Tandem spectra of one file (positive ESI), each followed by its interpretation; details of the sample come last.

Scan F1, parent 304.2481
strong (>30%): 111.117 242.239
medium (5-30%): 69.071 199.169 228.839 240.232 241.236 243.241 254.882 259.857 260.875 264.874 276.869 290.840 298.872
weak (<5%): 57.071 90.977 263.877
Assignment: [M+NH4]+ of C16H30O4; best candidate, uncertain: 2,2,4-Trimethyl-1,3-pentadienol diisobutyrate, CC(C)C(=O)OCC(C)(C)C(OC(=O)C(C)C)C(C)C. Retention 40.5 min.

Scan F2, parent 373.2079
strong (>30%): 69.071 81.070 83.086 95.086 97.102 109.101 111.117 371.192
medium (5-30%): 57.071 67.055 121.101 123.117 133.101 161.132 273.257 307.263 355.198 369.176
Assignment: Losses from the precursor: H2O to 355.198. Candidate ion formulas, none certain: C16H29N4O6+ (83% of fragment height). If right, neutral C16H28N4O6, [M+H]+. If C16H29N4O6+: fragment formulas: 355.198 C16H27N4O5+, 161.132 C12H17+, 133.101 C10H13+, 123.117 C9H15+, 121.101 C9H13+, 111.117 C8H15+, 109.101 C8H13+, 97.102 C7H13+, 95.086 C7H11+, 83.086 C6H11+, 81.070 C6H9+, 69.071 C5H9+, 67.055 C5H7+, 57.071 C4H9+. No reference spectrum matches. Retention 40.7 min.

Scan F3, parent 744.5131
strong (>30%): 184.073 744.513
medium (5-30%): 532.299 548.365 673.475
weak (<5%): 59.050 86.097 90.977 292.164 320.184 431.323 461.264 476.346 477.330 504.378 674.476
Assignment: Fragments with one fitting formula: 86.097 C5H12N+, 59.050 C3H7O+. Formula: undetermined. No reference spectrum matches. Retention 40.9 min.

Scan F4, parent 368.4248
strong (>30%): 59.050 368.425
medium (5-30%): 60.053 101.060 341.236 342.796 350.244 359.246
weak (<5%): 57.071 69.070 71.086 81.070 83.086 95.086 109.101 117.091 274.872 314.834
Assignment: Fragments with one fitting formula: 117.091 C6H13O2+, 109.101 C8H13+, 101.060 C5H9O2+, 95.086 C7H11+, 83.086 C6H11+, 81.070 C6H9+, 71.086 C5H11+, 69.070 C5H9+, 59.050 C3H7O+, 57.071 C4H9+. Formula: undetermined. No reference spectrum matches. Retention 40.6 min.

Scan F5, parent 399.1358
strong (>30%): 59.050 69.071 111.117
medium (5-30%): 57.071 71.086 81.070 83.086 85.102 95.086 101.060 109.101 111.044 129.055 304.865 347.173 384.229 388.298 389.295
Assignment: Fragments with one fitting formula: 111.117 C8H15+, 111.044 C6H7O2+, 109.101 C8H13+, 101.060 C5H9O2+, 95.086 C7H11+, 85.102 C6H13+, 83.086 C6H11+, 81.070 C6H9+, 71.086 C5H11+, 69.071 C5H9+, 59.050 C3H7O+, 57.071 C4H9+. Formula: undetermined. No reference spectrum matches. Retention 40.8 min.

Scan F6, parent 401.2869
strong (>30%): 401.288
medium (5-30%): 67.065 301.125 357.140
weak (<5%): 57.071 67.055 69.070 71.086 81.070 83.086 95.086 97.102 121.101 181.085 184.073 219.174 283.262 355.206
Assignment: Fragments with one fitting formula: 121.101 C9H13+, 97.102 C7H13+, 95.086 C7H11+, 83.086 C6H11+, 81.070 C6H9+, 71.086 C5H11+, 69.070 C5H9+, 67.055 C5H7+, 57.071 C4H9+. Formula: undetermined. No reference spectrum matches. Retention 40.7 min.

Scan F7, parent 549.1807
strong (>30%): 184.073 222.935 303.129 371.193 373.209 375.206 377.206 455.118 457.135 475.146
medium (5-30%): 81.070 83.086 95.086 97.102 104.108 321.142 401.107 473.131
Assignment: Fragments with one fitting formula: 104.108 C5H14NO+, 97.102 C7H13+, 95.086 C7H11+, 83.086 C6H11+, 81.070 C6H9+. Possible markers: 104.108 (choline). Formula: undetermined. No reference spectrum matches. Retention 41.0 min.

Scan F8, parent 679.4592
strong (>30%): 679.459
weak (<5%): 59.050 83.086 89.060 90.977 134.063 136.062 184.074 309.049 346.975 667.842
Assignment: Best ion formula, uncertain: C33H68NaO12+. Another ion of the same compound would help confirm this. Retention 40.8 min.

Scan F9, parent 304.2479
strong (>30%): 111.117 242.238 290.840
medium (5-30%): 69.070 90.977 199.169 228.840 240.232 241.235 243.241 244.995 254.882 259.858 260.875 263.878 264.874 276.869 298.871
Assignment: [M+NH4]+ of C16H30O4; best candidate, uncertain: 2,2,4-Trimethyl-1,3-pentadienol diisobutyrate, CC(C)C(=O)OCC(C)(C)C(OC(=O)C(C)C)C(C)C. Retention 41.0 min.

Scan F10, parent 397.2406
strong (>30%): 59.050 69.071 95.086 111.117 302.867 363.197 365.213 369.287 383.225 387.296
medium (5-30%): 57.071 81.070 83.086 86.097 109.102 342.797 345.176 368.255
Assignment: Fragments with one fitting formula: 111.117 C8H15+, 109.102 C8H13+, 95.086 C7H11+, 86.097 C5H12N+, 83.086 C6H11+, 81.070 C6H9+, 69.071 C5H9+, 59.050 C3H7O+, 57.071 C4H9+. Possible markers: 86.097 (leucine or isoleucine immonium). Formula: undetermined. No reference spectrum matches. Retention 40.9 min.

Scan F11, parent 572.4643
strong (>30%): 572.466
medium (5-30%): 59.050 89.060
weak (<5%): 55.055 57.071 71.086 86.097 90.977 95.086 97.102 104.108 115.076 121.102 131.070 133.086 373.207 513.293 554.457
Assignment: Fragments with one fitting formula: 121.102 C9H13+, 115.076 C6H11O2+, 104.108 C5H14NO+, 97.102 C7H13+, 95.086 C7H11+, 89.060 C4H9O2+, 86.097 C5H12N+, 71.086 C5H11+, 59.050 C3H7O+, 57.071 C4H9+, 55.055 C4H7+. Possible markers: 104.108 (choline), 89.060 (polyethylene glycol unit). Formula: undetermined. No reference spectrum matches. Retention 40.8 min.

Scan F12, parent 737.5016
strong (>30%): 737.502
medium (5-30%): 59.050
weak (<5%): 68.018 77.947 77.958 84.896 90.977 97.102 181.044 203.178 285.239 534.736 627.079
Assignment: Fragments with one fitting formula: 97.102 C7H13+, 59.050 C3H7O+. Formula: undetermined. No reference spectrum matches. Retention 40.5 min.

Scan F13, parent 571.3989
strong (>30%): 59.050 [C3H7O+] 237.147 335.259 [C21H35O3+] 571.398 [C35H55O6+ precursor]
medium (5-30%): 57.071 [C4H9+] 69.071 [C5H9+] 81.071 [C6H9+] 83.086 [C6H11+] 87.045 [C4H7O2+] 89.060 90.977 93.071 [C7H9+] 95.086 [C7H11+] 101.061 [C5H9O2+] 104.108 109.102 [C8H13+] 133.087 357.241
Assignment: Best ion formula, uncertain: C35H55O6+. Estimated probability 0.63. Retention 41.0 min.

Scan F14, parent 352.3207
strong (>30%): 67.055 [C5H7+] 81.070 [C6H9+] 95.086 [C7H11+] 109.101 [C8H13+]
medium (5-30%): 69.070 [C5H9+] 83.086 [C6H11+] 93.070 [C7H9+] 97.102 [C7H13+] 107.086 [C8H11+] 121.101 [C9H13+] 123.117 [C9H15+] 131.086 [C10H11+] 135.117 [C10H15+] 149.132 [C11H17+] 159.117 [C12H15+] 173.132 [C13H17+] 271.242 [C20H31+ loss of C2H11NO2] 290.246
Assignment: Likely formula C22H38O2 ([M+NH4]+, ion C22H42NO2+). Likely class: Fatty Acyls. Estimated probability 0.86. Retention 41.1 min.

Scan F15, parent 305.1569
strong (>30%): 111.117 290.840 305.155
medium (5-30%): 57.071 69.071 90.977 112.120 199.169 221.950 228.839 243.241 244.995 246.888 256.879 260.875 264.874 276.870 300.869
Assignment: Fragments with one fitting formula: 111.117 C8H15+, 69.071 C5H9+. Formula: undetermined. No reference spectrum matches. Retention 40.7 min.

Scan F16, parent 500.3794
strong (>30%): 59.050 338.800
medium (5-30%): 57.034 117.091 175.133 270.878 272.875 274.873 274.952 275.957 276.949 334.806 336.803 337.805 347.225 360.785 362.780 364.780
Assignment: Best ion formula, uncertain: C24H54NO9+. Another ion of the same compound would help confirm this. Retention 40.8 min.

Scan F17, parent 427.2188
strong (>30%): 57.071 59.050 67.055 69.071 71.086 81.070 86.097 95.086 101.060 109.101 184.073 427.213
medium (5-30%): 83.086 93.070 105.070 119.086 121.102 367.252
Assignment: Fragments with one fitting formula: 121.102 C9H13+, 119.086 C9H11+, 109.101 C8H13+, 105.070 C8H9+, 101.060 C5H9O2+, 95.086 C7H11+, 93.070 C7H9+, 86.097 C5H12N+, 83.086 C6H11+, 81.070 C6H9+, 71.086 C5H11+, 69.071 C5H9+, 67.055 C5H7+, 59.050 C3H7O+, 57.071 C4H9+. Candidate ion formulas, none certain: C19H31N4O7+ (96% of fragment height). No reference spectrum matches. Retention 40.5 min.

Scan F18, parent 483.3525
strong (>30%): 59.050 [C3H7O+] 311.258
medium (5-30%): 57.034 [C3H5O+] 57.071 [C4H9+] 89.060 [C4H9O2+] 101.060 [C5H9O2+] 104.107 117.091 [C6H13O2+] 155.010 312.261
weak (<5%): 69.071 [C5H9+] 71.086 [C5H11+] 81.070 83.086 [C6H11+] 90.977 95.086 [C7H11+] 97.101 133.086
Assignment: Likely PPG (8), CC(O)COC(C)COC(C)COC(C)COC(C)COC(C)COC(C)COC(C)CO or a close isomer (C24H50O9, [M+H]+). Likely class: Organooxygen compounds. Estimated probability 0.81. Retention 40.5 min.
Possible structures for C24H50O9 [M+H]+ (probability): PPG (8), CC(O)COC(C)COC(C)COC(C)COC(C)COC(C)COC(C)COC(C)CO (0.23); CC(O)COC(C)COC(C)COC(C)COCC(C)OCC(C)OCC(C)OCC(C)O (0.13); none of these (0.64)

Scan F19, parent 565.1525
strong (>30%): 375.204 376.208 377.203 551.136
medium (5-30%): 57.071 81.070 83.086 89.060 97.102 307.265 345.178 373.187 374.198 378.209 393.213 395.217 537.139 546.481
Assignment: Fragments with one fitting formula: 97.102 C7H13+, 89.060 C4H9O2+, 83.086 C6H11+, 81.070 C6H9+, 57.071 C4H9+. Formula: undetermined. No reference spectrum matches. Retention 40.7 min.

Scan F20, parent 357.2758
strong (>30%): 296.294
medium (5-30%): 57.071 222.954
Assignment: Ion formula C22H38NaO2+; adduct and structure open. Another ion of the same compound would help confirm this. Some main peaks are unassigned, so the spectrum may be mixed. Retention 41.0 min.

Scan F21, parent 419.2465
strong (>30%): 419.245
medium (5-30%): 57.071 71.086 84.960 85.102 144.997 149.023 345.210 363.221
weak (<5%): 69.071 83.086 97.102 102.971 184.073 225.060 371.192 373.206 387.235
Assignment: Losses from the precursor: C2H6O to 373.206. Fragments with one fitting formula: 97.102 C7H13+, 85.102 C6H13+, 83.086 C6H11+, 71.086 C5H11+, 69.071 C5H9+, 57.071 C4H9+. Formula: undetermined. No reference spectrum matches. Retention 41.1 min.

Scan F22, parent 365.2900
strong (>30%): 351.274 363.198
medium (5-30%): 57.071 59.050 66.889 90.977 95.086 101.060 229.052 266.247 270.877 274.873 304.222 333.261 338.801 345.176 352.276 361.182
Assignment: Fragments with one fitting formula: 101.060 C5H9O2+, 95.086 C7H11+, 59.050 C3H7O+, 57.071 C4H9+. Formula: undetermined. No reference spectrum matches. Retention 40.8 min.

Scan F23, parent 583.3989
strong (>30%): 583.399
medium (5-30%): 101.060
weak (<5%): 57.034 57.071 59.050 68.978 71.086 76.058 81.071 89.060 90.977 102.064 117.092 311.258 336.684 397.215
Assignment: Fragments with one fitting formula: 117.092 C6H13O2+, 101.060 C5H9O2+, 89.060 C4H9O2+, 81.071 C6H9+, 71.086 C5H11+. Possible markers: 89.060 (polyethylene glycol unit). Formula: undetermined. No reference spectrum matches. Retention 41.0 min.

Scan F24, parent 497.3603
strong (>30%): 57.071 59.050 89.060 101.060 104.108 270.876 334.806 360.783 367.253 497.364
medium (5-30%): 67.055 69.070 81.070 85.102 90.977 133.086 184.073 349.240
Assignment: Fragments with one fitting formula: 133.086 C6H13O3+, 104.108 C5H14NO+, 101.060 C5H9O2+, 89.060 C4H9O2+, 85.102 C6H13+, 81.070 C6H9+, 69.070 C5H9+, 67.055 C5H7+, 57.071 C4H9+. Possible markers: 133.086 (polyethylene glycol unit), 104.108 (choline), 89.060 (polyethylene glycol unit). Formula: undetermined. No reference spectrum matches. Retention 40.8 min.

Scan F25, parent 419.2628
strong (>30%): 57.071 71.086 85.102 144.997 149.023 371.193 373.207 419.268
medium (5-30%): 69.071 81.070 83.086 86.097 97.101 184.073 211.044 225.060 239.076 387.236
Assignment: Fragments with one fitting formula: 97.101 C7H13+, 86.097 C5H12N+, 85.102 C6H13+, 83.086 C6H11+, 81.070 C6H9+, 71.086 C5H11+, 69.071 C5H9+, 57.071 C4H9+. Formula: undetermined. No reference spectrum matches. Retention 40.7 min.

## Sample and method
Source: Bathymodiolus azoricus
Mass spectrometer: Q Exactive
Preparation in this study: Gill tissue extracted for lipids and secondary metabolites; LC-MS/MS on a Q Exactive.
Sample: material: gill tissue
Dataset: Bathymodiolus comp
